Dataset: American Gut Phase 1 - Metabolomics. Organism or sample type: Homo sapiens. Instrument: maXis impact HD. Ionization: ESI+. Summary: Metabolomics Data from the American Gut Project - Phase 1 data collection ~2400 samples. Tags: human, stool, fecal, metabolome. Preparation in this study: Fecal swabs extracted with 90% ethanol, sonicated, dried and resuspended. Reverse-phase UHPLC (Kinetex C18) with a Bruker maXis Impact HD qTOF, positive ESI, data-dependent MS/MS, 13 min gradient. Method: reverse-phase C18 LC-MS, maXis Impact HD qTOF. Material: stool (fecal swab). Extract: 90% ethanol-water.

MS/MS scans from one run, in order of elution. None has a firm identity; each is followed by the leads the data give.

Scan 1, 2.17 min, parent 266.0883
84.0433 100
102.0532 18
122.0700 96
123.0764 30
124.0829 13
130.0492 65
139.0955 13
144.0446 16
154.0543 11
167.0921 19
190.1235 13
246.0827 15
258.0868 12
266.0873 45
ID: Candidate ion formulas, none certain: C10H12N5O4+ (score 0.79, explains 59%). Top candidate: [M+H]+ of C10H11N5O4. Under C10H12N5O4+: fragments: 167.0921 C7H11N4O+, 130.0492 C5H8NO3+, 122.0700 C6H8N3+, 84.0433 C4H6NO+. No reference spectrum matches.

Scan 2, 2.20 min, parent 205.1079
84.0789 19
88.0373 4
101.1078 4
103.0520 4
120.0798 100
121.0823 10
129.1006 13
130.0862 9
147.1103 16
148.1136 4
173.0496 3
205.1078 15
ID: Small ions: 130.0862 C6H12NO2+, 120.0798 C8H10N+. Often a marker: 120.0798 (phenylalanine immonium); isomers are possible. No formula scored well. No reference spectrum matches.

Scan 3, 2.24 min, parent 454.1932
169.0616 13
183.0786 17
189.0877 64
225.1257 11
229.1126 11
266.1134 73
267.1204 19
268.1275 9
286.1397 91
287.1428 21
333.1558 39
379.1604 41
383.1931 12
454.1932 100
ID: Tentative composition C19H28N5O8+. Another ion of the same compound would help confirm this. Confidence 0.52.
Fragment ions: 379.1604 = C17H23N4O6+ (C2H5NO2 lost); 268.1275 = C12H18N3O4+; 267.1204 = C14H19O5+; 229.1126 = C5H17N4O6+; 225.1257 = C16H17O+; 189.0877 = C10H11N3O+•; 169.0616 = C10H7N3+•

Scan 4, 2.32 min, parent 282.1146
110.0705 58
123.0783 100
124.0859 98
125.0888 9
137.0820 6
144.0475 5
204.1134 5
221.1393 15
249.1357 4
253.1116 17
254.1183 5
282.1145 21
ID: Small ions: 124.0859 C6H10N3+, 110.0705 C5H8N3+. Often a marker: 110.0705 (histidine immonium); isomers are possible. No formula scored well. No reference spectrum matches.

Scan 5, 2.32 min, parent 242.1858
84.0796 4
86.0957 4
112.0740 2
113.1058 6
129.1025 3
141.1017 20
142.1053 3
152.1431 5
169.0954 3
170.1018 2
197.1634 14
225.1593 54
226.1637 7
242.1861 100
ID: Ion C12H24N3O2+, likely [M+H]+ of C12H23N3O2; structure open. Confidence 0.73.
Structure candidates for C12H23N3O2 [M+H]+, most likely first: 3-(4-aminobutyl)-6-(2-methylpropyl)piperazine-2,5-dione, CC(C)CC1NC(=O)C(CCCCN)NC1=O 0.37; 3-(4-aminobutyl)-6-[(2S)-butan-2-yl]piperazine-2,5-dione, CCC(C)C1NC(=O)C(CCCCN)NC1=O (in silico) 0.10; not listed 0.53
Fragment ions: 242.1861 = C12H24N3O2+ (precursor); 225.1593 = C12H21N2O2+ (NH3 lost); 197.1634 = C11H21N2O+ (CH3NO lost); 169.0954 = C8H13N2O2+ (C4H11N lost); 152.1431 = C10H18N+ (C2H6N2O2 lost); 141.1017 = C7H13N2O+; 129.1025 = C6H13N2O+; 113.1058 = C6H13N2+; 86.0957 = C5H12N+; 84.0796 = C5H10N+

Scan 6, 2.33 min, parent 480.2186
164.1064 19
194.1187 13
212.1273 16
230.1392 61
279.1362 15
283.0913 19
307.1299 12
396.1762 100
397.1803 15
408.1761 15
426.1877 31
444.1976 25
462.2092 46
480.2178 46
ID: Ion C19H34N3O11+, likely [M+H]+ of C19H33N3O11; structure open. Confidence 0.79.
Structure candidates for C19H33N3O11 [M+H]+, most likely first: CC(C)CC(NCC(=O)C(O)C(O)C(O)CO)C(=O)NC(CC(=O)O)C(=O)NC(C)C(=O)O (in silico) 0.12; not listed 0.88
Fragment ions: 480.2178 = C19H34N3O11+ (precursor); 444.1976 = C19H30N3O9+ (2 H2O lost); 408.1761 = C19H26N3O7+ (H8O4 lost); 396.1762 = C18H26N3O7+ (CH8O4 lost); 230.1392 = C14H18N2O+•; 212.1273 = C11H18NO3+; 164.1064 = C10H14NO+

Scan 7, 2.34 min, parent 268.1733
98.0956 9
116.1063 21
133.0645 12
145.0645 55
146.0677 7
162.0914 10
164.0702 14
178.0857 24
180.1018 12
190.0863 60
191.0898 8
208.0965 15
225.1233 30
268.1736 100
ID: Small ions: 98.0956 C6H12N+. No formula scored well. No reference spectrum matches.

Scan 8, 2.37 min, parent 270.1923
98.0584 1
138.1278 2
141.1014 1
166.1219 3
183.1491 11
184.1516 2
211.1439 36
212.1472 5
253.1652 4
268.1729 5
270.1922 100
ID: [M+H]+ of C12H23N5O2; a weak lead is cyclo(L-Leu-Arg), CC(C)CC1NC(=O)C(CCCNC(=N)N)NC1=O or something close to it. Likely class: Carboxylic acids and derivatives. Confidence 0.51.
Structure candidates for C12H23N5O2 [M+H]+, most likely first: cyclo(L-Leu-Arg), CC(C)CC1NC(=O)C(CCCNC(=N)N)NC1=O 0.20; CCC(C)C1NC(=O)C(CCCNC(=N)N)NC1=O (in silico) 0.08; not listed 0.72
Fragment ions: 270.1922 = C12H24N5O2+ (precursor); 253.1652 = C12H21N4O2+ (NH3 lost); 211.1439 = C11H19N2O2+ (CH5N3 lost); 183.1491 = C10H19N2O+ (C2H5N3O lost); 166.1219 = C10H16NO+; 141.1014 = C7H13N2O+; 138.1278 = C9H16N+

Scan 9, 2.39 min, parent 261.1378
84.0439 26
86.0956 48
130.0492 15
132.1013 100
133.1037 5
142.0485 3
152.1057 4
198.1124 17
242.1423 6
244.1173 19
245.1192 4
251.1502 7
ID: Small ions: 132.1013 C6H14NO2+, 86.0956 C5H12N+, 84.0439 C4H6NO+. Often a marker: 86.0956 (leucine or isoleucine immonium), 84.0439 (glutamate or glutamine fragment); isomers are possible. No formula scored well. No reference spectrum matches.

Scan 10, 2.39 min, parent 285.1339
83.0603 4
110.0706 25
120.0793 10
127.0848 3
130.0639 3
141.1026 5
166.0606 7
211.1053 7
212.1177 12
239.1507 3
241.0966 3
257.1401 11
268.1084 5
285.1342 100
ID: [M+H]+ of C15H16N4O2; a weak lead is CYCLO(-HIS-PHE), O=C1NC(Cc2cnc[nH]2)C(=O)NC1Cc1ccccc1 or something close to it. Likely class: Carboxylic acids and derivatives. Confidence 0.57.
Structure candidates for C15H16N4O2 [M+H]+, most likely first: CYCLO(-HIS-PHE), O=C1NC(Cc2cnc[nH]2)C(=O)NC1Cc1ccccc1 0.57; not listed 0.43
Fragment ions: 285.1342 = C15H17N4O2+ (precursor); 241.0966 = C14H13N2O2+ (CH4N2 lost); 212.1177 = C13H14N3+ (C2H3NO2 lost); 166.0606 = C7H8N3O2+; 130.0639 = C9H8N+; 120.0793 = C8H10N+; 110.0706 = C5H8N3+; 83.0603 = C4H7N2+

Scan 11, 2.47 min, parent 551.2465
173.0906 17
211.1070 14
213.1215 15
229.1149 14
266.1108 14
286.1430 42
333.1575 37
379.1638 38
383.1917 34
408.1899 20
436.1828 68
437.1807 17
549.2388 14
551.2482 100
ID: Small ions: 173.0906 C7H13N2O3+. No formula scored well. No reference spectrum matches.

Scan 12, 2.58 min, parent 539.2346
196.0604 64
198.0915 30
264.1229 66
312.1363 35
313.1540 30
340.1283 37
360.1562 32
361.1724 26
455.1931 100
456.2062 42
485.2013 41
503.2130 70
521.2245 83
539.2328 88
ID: Mass differences fit 2 H2O to 503.2130, 3 H2O to 485.2013. Candidate ion formulas, none certain: C25H39N4O5S2+ (score 0.12, explains 100%). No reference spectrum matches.

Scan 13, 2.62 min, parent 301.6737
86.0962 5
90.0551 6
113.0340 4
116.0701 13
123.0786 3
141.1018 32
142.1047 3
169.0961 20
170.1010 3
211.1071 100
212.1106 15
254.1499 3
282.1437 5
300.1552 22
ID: Small ions: 90.0551 C3H8NO2+. No formula scored well. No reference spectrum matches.

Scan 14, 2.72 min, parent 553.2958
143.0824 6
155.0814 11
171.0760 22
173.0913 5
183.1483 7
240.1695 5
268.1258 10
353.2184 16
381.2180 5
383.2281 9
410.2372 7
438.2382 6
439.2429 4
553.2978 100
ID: Ion C25H41N6O8+, likely [M+H]+ of C25H40N6O8; structure open. This scan alone may not settle the call. Confidence 0.86.
Fragment ions: 553.2978 = C25H41N6O8+ (precursor); 410.2372 = C19H32N5O5+; 383.2281 = C18H31N4O5+; 240.1695 = C12H22N3O2+; 183.1483 = C10H19N2O+; 173.0913 = C7H13N2O3+; 171.0760 = C7H11N2O3+; 155.0814 = C7H11N2O2+

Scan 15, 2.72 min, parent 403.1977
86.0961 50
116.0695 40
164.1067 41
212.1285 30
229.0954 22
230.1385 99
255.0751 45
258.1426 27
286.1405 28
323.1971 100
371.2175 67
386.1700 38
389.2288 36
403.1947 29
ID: Mass differences fit NH3 to 386.1700. Small ions: 164.1067 C10H14NO+, 116.0695 C5H10NO2+, 86.0961 C5H12N+. Often a marker: 86.0961 (leucine or isoleucine immonium); isomers are possible. No formula scored well. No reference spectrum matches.

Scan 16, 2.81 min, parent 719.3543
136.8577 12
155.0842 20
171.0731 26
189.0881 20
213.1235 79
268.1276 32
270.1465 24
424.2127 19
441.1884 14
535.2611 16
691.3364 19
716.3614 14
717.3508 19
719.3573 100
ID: Small ions: 155.0842 C12H11+. No formula scored well. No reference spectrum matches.

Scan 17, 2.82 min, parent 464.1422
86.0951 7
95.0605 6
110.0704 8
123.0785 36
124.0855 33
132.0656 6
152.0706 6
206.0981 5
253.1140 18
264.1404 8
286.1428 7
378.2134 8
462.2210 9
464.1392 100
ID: Small ions: 152.0706 C8H10NO2+, 132.0656 C5H10NO3+, 124.0855 C6H10N3+, 110.0704 C5H8N3+, 95.0605 C5H7N2+. Often a marker: 110.0704 (histidine immonium); isomers are possible. Candidate ion formulas, none certain: C20H26N5O4S2+ (score 0.09, explains 82%). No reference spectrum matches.

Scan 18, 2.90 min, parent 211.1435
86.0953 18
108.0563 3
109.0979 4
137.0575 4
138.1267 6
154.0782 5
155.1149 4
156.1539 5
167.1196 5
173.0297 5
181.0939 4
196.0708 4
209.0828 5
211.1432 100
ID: Ion C11H19N2O2+, likely [M+H]+ of C11H18N2O2; structure open.

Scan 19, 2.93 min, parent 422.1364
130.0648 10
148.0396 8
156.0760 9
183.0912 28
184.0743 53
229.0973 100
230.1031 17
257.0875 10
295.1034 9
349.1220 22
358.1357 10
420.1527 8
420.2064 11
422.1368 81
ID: Small ions: 130.0648 C9H8N+. No formula scored well. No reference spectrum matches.

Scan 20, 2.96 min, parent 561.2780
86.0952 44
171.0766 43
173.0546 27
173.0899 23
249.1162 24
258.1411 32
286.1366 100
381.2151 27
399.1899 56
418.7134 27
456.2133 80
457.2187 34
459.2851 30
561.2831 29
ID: Mass differences fit C6H12O6 to 381.2151. Small ions: 173.0546 C6H9N2O4+, 86.0952 C5H12N+. Often a marker: 86.0952 (leucine or isoleucine immonium); isomers are possible. No formula scored well. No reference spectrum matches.

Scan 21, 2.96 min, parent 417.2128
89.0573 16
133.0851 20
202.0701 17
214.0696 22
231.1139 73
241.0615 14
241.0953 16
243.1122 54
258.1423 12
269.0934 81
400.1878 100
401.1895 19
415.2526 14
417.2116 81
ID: No formula scored well. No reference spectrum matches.

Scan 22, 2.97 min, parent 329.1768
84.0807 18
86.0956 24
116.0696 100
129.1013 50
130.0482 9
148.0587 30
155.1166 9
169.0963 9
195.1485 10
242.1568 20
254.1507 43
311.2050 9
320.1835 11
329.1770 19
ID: Small ions: 116.0696 C5H10NO2+, 86.0956 C5H12N+, 84.0807 C5H10N+. Often a marker: 86.0956 (leucine or isoleucine immonium), 84.0807 (lysine or pipecolate immonium); isomers are possible. No formula scored well. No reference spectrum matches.

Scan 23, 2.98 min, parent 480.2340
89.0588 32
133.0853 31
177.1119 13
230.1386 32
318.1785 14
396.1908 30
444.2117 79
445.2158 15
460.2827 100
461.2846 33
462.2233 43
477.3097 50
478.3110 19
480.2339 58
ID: Ion C23H34N3O8+, likely [M+H]+ of C23H33N3O8; structure open. This scan alone may not settle the call. Confidence 0.80.
Fragment ions: 480.2339 = C23H34N3O8+ (precursor); 462.2233 = C23H32N3O7+ (H2O lost); 444.2117 = C23H30N3O6+ (2 H2O lost); 396.1908 = C22H26N3O4+ (CH8O4 lost); 318.1785 = C17H24N3O3+; 230.1386 = C11H20NO4+; 177.1119 = C8H17O4+; 133.0853 = C6H13O3+; 89.0588 = C4H9O2+

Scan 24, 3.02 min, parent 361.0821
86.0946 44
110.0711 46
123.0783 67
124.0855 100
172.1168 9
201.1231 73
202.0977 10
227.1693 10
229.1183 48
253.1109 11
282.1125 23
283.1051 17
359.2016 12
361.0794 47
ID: Small ions: 124.0855 C6H10N3+. No formula scored well. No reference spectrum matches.

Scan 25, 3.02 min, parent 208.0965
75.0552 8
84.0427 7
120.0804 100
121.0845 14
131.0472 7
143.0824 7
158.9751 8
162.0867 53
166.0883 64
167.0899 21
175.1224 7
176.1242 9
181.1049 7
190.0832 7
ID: The ion is C11H14NO3+. This scan alone may not settle the call. Some main peaks are unassigned, so the spectrum may be mixed.

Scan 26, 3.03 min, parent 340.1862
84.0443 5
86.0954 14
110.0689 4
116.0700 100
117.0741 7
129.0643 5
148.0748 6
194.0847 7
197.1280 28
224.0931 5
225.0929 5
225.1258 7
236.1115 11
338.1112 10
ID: Ion C16H26N3O5+, likely [M+H]+ of C16H25N3O5; structure open. Confidence 0.81.
Structure candidates for C16H25N3O5 [M+H]+, most likely first: CCC(C)C(NC(=O)C1CCC(=O)N1)C(=O)N1CCCC1C(=O)O 0.14; CC(C)CC(NC(=O)C1CCC(=O)N1)C(=O)N1CCCC1C(=O)O 0.12; C=CC(=O)NCC(=O)NC(C(=O)N1CCCC1C(=O)O)C(C)CC (in silico) 0.03; not listed 0.71
Fragment ions: 197.1280 = C10H17N2O2+; 148.0748 = C9H10NO+; 129.0643 = C5H9N2O2+; 116.0700 = C5H10NO2+; 86.0954 = C5H12N+; 84.0443 = C4H6NO+

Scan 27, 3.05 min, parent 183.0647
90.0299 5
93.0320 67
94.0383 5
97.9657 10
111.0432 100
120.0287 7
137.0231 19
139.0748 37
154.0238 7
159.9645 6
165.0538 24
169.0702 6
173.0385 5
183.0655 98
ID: Tentative composition C9H11O4+. This spectrum alone may not be enough to confirm it. Confidence 0.71.
Structure candidates for C9H10O4 [M+H]+, most likely first: 3-Ethoxy-4-hydroxybenzoic acid, CCOc1cc(C(=O)O)ccc1O 0.27; Ethyl 3,4-dihydroxybenzoate, CCOC(=O)c1ccc(O)c(O)c1 0.04; not listed 0.69
Fragment ions: 183.0655 = C9H11O4+ (precursor); 165.0538 = C9H9O3+ (H2O lost); 139.0748 = C8H11O2+ (CO2 lost); 137.0231 = C7H5O3+ (C2H6O lost); 111.0432 = C6H7O2+ (C3H4O2 lost)

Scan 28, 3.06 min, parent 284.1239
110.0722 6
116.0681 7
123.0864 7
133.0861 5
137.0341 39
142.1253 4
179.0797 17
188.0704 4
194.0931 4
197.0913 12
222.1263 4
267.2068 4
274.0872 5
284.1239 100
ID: Candidate ion formulas, none certain: C12H18N3O5+ (score 0.73, explains 61%). Top candidate: [M+H]+ of C12H17N3O5. Under C12H18N3O5+: assigned ions: 197.0913 C9H13N2O3+, 188.0704 C11H10NO2+, 179.0797 C9H11N2O2+, 137.0341 C6H5N2O2+, 133.0861 C6H13O3+. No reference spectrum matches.

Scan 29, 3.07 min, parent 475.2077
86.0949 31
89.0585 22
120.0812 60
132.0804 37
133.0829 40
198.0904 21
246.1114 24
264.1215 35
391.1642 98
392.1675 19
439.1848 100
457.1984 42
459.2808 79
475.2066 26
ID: Tentative composition C24H31N2O8+. Confidence 0.68.
Fragment ions: 475.2066 = C24H31N2O8+ (precursor); 439.1848 = C24H27N2O6+ (2 H2O lost); 391.1642 = C23H23N2O4+ (CH8O4 lost); 264.1215 = C14H18NO4+; 246.1114 = C14H16NO3+; 198.0904 = C13H12NO+; 132.0804 = C9H10N+; 89.0585 = C4H9O2+
